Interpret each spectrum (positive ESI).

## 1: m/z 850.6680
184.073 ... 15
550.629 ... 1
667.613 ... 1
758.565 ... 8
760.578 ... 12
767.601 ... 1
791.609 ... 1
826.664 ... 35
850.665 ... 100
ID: Ion formula probably C50H93NO7P+. RT = 8.4 min

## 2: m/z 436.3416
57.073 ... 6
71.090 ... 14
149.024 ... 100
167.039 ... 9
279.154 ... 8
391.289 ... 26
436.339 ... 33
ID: Likely formula C26H42O4 ([M+NH4]+, ion C26H46NO4+). Class: Benzene and substituted derivatives. This scan alone may not settle the call. RT = 8.7 min.
Possible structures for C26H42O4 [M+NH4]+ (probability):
Dinonyl phthalate, CCCCCCCCCOC(=O)c1ccccc1C(=O)OCCCCCCCCC, p=10%
Octyl decyl phthalate, CCCCCCCCCCOC(=O)c1ccccc1C(=O)OCCCCCCCC, p=5%
1-O-heptyl 2-O-undecyl benzene-1,2-dicarboxylate, CCCCCCCCCCCOC(=O)c1ccccc1C(=O)OCCCCCCC, p=3%
bis(2-ethylheptyl) benzene-1,2-dicarboxylate, CCCCCC(CC)COC(=O)c1ccccc1C(=O)OCC(CC)CCCCC, p=3%
none of these, p=79%
Assigned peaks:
m/z 149.024 C8H5O3+
m/z 436.339 C26H46NO4+ precursor

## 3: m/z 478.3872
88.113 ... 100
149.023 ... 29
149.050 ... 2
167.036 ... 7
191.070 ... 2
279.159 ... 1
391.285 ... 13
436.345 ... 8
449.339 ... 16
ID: Ion formula probably C29H52NO4+. RT = 8.7 min.
Assigned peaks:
m/z 88.113 C5H14N+
m/z 149.023 C8H5O3+
m/z 391.285 C24H39O4+
m/z 436.345 C26H46NO4+

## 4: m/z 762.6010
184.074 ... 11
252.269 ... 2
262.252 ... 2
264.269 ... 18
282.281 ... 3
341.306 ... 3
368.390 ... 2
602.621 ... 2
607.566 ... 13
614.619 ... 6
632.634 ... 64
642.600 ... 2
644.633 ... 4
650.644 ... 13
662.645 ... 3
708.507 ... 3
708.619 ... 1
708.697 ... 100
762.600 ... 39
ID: Ion formula probably C42H85NO8P+. This scan alone may not settle the call. RT = 8.9 min

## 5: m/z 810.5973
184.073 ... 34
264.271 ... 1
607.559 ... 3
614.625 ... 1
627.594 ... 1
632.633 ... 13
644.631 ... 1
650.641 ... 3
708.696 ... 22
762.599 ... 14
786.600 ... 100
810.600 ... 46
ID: Composition C46H85NO8P+; not identified further. RT = 8.9 min

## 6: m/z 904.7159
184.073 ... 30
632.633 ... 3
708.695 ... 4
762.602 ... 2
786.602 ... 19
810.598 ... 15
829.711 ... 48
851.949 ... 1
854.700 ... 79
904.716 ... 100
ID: Tentatively the lipid PC O-46:6 (C54H98NO7P, [M+H]+). This scan alone may not settle the call. RT = 8.9 min.
Assigned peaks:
m/z 184.073 C5H15NO4P+
m/z 786.602 C52H83O3P+•
m/z 854.700 C50H97NO7P+
m/z 904.716 C54H99NO7P+ precursor

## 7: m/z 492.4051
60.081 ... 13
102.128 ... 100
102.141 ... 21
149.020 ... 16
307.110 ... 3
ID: Ion formula probably C30H54NO4+. This scan alone may not settle the call. RT = 8.9 min

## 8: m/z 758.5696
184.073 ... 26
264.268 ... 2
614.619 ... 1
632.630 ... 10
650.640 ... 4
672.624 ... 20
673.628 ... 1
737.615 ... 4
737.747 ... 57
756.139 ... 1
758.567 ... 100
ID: Likely formula C42H80NO8P ([M+H]+, ion C42H81NO8P+). RT = 8.9 min

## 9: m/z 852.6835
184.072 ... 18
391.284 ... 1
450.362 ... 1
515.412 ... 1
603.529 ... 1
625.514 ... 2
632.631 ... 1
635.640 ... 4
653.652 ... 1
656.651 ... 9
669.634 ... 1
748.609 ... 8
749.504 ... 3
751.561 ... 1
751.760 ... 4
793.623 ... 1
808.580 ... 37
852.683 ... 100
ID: Ion formula probably C50H95NO7P+. RT = 9.0 min

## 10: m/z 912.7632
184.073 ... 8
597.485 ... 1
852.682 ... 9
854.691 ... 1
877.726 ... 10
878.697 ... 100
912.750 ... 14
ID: Ion formula probably C57H102NO7+. This scan alone may not settle the call. Much of the strong signal is not assigned to this ion. RT = 9.0 min

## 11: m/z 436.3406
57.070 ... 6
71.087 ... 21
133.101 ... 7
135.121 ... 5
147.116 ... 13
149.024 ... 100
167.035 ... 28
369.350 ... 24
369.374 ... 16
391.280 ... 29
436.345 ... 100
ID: Likely formula C26H42O4 ([M+NH4]+, ion C26H46NO4+). Class: Benzene and substituted derivatives. RT = 9.1 min.
Possible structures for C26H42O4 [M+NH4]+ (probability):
Dinonyl phthalate, CCCCCCCCCOC(=O)c1ccccc1C(=O)OCCCCCCCCC, p=11%
Octyl decyl phthalate, CCCCCCCCCCOC(=O)c1ccccc1C(=O)OCCCCCCCC, p=5%
1-O-heptyl 2-O-undecyl benzene-1,2-dicarboxylate, CCCCCCCCCCCOC(=O)c1ccccc1C(=O)OCCCCCCC, p=4%
bis(2-ethylheptyl) benzene-1,2-dicarboxylate, CCCCCC(CC)COC(=O)c1ccccc1C(=O)OCC(CC)CCCCC, p=3%
none of these, p=77%
Assigned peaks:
m/z 57.070 C4H9+
m/z 133.101 C10H13+
m/z 147.116 C11H15+
m/z 149.024 C8H5O3+
m/z 167.035 C8H7O4+
m/z 436.345 C26H46NO4+ precursor

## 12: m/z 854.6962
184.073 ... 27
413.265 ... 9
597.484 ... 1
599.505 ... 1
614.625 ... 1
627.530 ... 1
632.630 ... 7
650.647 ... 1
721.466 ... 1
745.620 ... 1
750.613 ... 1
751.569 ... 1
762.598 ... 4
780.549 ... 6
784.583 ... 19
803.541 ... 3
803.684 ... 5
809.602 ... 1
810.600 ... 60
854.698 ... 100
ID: Ion formula probably C50H97NO7P+. This scan alone may not settle the call. RT = 9.1 min

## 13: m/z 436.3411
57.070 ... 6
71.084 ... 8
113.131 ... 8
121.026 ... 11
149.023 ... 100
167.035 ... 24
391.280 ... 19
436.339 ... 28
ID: Ion formula probably C26H46NO4+. Possibly formed in the source. RT = 9.2 min.
Assigned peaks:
m/z 57.070 C4H9+
m/z 71.084 C5H11+
m/z 149.023 C8H5O3+
m/z 436.339 C26H46NO4+ precursor

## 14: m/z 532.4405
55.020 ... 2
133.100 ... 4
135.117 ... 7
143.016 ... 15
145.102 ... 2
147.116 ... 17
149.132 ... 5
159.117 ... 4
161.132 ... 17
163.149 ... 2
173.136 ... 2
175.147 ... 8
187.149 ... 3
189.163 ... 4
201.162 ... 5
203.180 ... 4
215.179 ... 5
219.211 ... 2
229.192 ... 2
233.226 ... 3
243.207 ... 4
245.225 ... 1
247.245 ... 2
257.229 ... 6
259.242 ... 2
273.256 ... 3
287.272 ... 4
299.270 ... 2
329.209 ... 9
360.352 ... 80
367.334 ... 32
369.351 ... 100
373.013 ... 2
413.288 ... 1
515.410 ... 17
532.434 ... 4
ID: Small ions: 149.132 C11H17+, 135.117 C10H15+. RT = 9.3 min

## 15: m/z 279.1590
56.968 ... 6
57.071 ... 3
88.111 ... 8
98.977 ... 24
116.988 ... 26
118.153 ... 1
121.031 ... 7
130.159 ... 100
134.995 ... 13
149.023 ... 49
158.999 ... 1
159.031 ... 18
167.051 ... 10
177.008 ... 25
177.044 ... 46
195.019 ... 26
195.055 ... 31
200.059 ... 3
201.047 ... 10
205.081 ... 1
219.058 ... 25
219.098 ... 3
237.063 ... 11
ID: Ion formula probably C16H23O4+. Much of the strong signal is not assigned to this ion. RT = 9.6 min

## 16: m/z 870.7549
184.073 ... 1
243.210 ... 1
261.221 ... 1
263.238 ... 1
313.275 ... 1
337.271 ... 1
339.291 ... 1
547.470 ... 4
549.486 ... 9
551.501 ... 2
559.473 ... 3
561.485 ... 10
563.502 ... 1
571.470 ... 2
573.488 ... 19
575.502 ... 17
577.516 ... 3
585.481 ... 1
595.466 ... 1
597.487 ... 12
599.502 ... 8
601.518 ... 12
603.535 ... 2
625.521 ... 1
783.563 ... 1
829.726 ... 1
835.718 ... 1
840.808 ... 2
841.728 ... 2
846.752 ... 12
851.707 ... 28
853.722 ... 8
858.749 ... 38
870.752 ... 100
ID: Ion formula probably C55H100NO6+. Class: Glycerolipids. RT = 10.2 min.
Assigned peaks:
m/z 547.470 C35H63O4+
m/z 549.486 C35H65O4+
m/z 551.501 C35H67O4+
m/z 559.473 C36H63O4+
m/z 561.485 C36H65O4+
m/z 571.470 C37H63O4+
m/z 573.488 C37H65O4+
m/z 575.502 C37H67O4+
m/z 577.516 C37H69O4+
m/z 597.487 C39H65O4+
m/z 599.502 C39H67O4+
m/z 601.518 C39H69O4+
m/z 603.535 C39H71O4+
m/z 841.728 C54H97O6+
m/z 853.722 C55H97O6+
m/z 870.752 C55H100NO6+ precursor

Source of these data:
Organism: Homo sapiens
Study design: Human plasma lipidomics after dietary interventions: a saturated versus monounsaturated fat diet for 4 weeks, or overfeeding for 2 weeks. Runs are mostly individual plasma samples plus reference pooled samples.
Material: plasma
Study: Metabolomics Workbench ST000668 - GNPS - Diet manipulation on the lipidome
Keywords: Metabolomics Workbench, ST000668, MS analysis
